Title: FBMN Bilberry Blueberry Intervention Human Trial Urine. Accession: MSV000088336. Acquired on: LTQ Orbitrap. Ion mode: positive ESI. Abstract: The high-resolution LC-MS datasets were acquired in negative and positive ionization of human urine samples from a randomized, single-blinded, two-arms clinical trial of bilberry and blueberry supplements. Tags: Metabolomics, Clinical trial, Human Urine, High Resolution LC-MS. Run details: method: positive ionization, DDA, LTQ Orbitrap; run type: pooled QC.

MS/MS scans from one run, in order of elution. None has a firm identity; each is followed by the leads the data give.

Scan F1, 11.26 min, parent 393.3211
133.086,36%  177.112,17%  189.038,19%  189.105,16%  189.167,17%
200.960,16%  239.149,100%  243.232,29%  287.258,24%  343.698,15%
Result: Ion C21H45O6+, likely [M+H]+ of C21H44O6; structure open. Class: Organooxygen compounds.
Fragment ions: m/z 239.149 C10H23O6+; m/z 243.232 C15H31O2+; m/z 287.258 C17H35O3+
Possible structures for C21H44O6 [M+H]+ (probability): 23% 2-[2-[2-[2-(2-undecoxyethoxy)ethoxy]ethoxy]ethoxy]ethanol, CCCCCCCCCCCOCCOCCOCCOCCOCCO; 6% CCCCCCCC(C)CCOCCOCCOCCOCCOCCO; 4% CCCCCCCCC(C)COCCOCCOCCOCCOCCO; 4% CCCC(CCCCC(C)C)OCCOCCOCCOCCOCCO; 4% CCCCCCCCC(CC)OCCOCCOCCOCCOCCO; 59% none of these

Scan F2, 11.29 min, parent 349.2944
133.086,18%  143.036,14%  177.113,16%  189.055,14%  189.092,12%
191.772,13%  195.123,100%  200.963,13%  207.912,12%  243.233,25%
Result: Ion C19H41O5+, likely [M+H]+ of C19H40O5; structure open.

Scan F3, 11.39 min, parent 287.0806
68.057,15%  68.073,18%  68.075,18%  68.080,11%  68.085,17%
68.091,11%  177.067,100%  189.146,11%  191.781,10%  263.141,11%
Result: Best ion formula, uncertain: C9H21O6P2+. A better scan would help confirm this. Some main peaks are unassigned, so the spectrum may be mixed.
